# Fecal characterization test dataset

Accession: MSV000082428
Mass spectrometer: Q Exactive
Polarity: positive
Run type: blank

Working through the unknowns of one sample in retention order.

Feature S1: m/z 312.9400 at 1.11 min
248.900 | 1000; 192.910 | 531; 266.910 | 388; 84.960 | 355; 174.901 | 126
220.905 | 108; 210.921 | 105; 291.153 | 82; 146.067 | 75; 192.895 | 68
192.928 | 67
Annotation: Likely inorganic or metal-containing ion.

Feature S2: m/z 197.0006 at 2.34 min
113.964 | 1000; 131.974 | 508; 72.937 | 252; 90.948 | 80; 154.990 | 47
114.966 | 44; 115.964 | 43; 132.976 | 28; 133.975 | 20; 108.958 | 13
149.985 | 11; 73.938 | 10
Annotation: Likely inorganic or metal-containing ion.

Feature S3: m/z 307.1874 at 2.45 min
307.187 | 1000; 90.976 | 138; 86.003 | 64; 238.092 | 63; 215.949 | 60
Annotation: Ion formula probably C16H28NaO4+. This ion alone may not settle the call.

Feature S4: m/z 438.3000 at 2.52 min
266.284 | 1000 C18H36N+; 284.295 | 449 C18H38NO+; 420.289 | 153; 112.999 | 97 CH6O4P+; 438.297 | 95 C21H45NO6P+ (precursor)
267.287 | 77; 165.118 | 72; 96.004 | 67; 129.103 | 66; 346.934 | 65
268.991 | 62
Annotation: Probably LPE O-16:1, C21H44NO6P, as [M+H]+.

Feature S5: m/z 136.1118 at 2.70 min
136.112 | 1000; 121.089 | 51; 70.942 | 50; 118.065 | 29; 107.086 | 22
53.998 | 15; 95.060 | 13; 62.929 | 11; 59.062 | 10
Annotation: Ion formula C9H14N+; adduct and structure open.

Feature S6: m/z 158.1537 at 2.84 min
158.154 | 1000 C9H20NO+ (precursor); 102.091 | 308 C5H12NO+ (loss of C4H8); 84.102 | 65
Annotation: Likely formula C9H19NO ([M+H]+, ion C9H20NO+). A better scan would help confirm this.

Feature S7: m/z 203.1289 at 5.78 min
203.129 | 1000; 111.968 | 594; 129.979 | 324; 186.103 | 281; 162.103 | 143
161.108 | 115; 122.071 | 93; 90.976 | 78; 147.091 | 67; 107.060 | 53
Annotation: Ion formula C11H15N4+; adduct and structure open.

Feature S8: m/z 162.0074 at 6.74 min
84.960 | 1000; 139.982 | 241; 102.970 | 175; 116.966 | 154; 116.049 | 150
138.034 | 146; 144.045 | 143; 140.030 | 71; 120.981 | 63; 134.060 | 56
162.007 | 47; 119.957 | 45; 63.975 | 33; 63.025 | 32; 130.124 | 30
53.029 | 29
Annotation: Likely inorganic or metal-containing ion.

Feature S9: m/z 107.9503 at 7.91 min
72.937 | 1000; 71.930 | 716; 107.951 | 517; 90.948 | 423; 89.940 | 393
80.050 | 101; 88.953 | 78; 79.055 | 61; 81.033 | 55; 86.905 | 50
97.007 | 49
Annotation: Likely inorganic or metal-containing ion.

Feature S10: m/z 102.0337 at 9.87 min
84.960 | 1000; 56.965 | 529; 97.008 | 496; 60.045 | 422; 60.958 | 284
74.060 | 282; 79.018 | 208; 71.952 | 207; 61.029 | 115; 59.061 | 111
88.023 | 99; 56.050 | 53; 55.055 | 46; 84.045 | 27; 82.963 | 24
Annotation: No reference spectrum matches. No confident formula.

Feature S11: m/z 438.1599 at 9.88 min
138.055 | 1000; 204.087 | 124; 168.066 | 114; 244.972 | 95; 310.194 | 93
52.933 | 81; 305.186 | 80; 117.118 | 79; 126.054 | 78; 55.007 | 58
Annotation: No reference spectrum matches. No confident formula.

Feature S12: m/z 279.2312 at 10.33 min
219.057 | 1000; 279.231 | 943 C18H31O2+ (precursor); 81.070 | 796 C6H9+; 67.054 | 362 C5H7+; 95.085 | 353 C7H11+
113.096 | 284 C7H13O+; 64.978 | 259; 109.101 | 238 C8H13+; 133.101 | 224 C10H13+; 69.070 | 184 C5H9+
85.101 | 180 C6H13+; 57.070 | 160 C4H9+; 92.065 | 150; 84.887 | 141
Annotation: Likely formula C18H30O2 ([M+H]+, ion C18H31O2+).

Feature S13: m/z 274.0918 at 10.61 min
121.029 | 1000 C7H5O2+; 167.034 | 652 C8H7O4+; 197.044 | 497 C9H9O5+ (loss of C2H7NO2); 147.115 | 466; 88.075 | 462 C4H10NO+
217.161 | 387; 82.994 | 377
Annotation: Ion formula C11H16NO7+; adduct and structure open. Class: Carboxylic acids and derivatives.
Structure candidates for C11H17NO8 [M+H-H2O]+, most likely first: 5-N-Acetyl-2-deoxy-2,3-didehydro-neuraminic acid, CC(=O)NC1C(O)C=C(C(=O)O)OC1C(O)C(O)CO (0.30); none of these (0.70)

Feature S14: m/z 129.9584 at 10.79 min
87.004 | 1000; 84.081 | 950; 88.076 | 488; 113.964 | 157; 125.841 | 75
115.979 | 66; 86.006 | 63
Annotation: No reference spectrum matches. No confident formula.

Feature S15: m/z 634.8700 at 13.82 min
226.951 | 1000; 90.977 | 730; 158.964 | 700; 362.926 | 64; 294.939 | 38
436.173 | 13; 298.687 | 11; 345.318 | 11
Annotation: Likely inorganic or metal-containing ion.

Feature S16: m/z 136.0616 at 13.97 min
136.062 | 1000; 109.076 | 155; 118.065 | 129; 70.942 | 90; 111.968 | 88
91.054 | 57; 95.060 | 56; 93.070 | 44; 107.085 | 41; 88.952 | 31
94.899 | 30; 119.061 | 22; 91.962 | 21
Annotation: Ion formula probably C5H6N5+.

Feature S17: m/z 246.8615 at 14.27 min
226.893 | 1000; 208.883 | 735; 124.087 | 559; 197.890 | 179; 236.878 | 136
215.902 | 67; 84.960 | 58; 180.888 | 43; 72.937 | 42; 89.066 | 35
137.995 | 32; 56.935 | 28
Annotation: Likely inorganic or metal-containing ion.

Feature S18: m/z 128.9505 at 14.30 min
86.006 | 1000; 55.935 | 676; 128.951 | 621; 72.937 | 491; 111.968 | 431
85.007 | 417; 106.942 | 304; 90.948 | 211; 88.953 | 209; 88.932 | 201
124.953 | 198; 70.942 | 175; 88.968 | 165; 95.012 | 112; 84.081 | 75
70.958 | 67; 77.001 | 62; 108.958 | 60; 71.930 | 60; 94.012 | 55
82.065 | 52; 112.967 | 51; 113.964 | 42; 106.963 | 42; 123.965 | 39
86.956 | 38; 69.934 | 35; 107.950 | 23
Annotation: Likely inorganic or metal-containing ion.

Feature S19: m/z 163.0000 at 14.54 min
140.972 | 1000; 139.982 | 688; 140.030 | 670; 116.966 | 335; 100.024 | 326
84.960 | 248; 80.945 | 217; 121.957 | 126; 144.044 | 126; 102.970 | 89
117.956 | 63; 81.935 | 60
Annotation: Likely inorganic or metal-containing ion.
